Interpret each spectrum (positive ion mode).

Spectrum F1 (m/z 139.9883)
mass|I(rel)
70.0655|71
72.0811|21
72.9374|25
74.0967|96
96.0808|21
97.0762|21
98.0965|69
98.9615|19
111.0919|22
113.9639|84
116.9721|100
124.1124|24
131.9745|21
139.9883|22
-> Likely inorganic or metal-containing ion. A better scan would help confirm this. tR 6.1 min.

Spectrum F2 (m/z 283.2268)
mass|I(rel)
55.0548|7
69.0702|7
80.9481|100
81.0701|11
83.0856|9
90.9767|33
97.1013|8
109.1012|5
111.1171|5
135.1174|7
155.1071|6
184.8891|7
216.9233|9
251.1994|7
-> Best ion formula, uncertain: C17H31O3+. Some main peaks are unassigned, so the spectrum may be mixed. tR 6.1 min.

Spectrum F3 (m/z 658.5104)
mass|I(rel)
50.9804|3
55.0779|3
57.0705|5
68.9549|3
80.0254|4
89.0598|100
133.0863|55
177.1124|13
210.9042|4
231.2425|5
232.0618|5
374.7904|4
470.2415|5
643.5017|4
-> C33H72NO11+; most likely C33H68O11 as [M+NH4]+. No structure assigned. tR 6.2 min.
Peaks:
m/z 57.0705 C4H9+
m/z 89.0598 C4H9O2+
m/z 133.0863 C6H13O3+
m/z 177.1124 C8H17O4+
Ranked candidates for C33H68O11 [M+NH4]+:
C13-Alcohol-10-ethoxylate, CCCCCCCCCCCCCOCCOCCOCCOCCOCCOCCOCCOCCOCCOCCO (0.22)
CCCCCCCCCCCC(C)OCCOCCOCCOCCOCCOCCOCCOCCOCCOCCO (0.20)
CC(C)CCCCCCCCCCOCCOCCOCCOCCOCCOCCOCCOCCOCCOCCO (0.05)
other (0.53)

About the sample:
Source: Mus musculus
MS platform: Q Exactive
Preparation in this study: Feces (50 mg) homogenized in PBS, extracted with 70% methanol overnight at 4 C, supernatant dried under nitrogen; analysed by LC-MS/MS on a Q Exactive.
Treatment: none (germ-free)
Material: feces
Genotype: germ-free
Title: Mono-Colonized GF Reporter Mice
Tags: Germ-free, Mouse
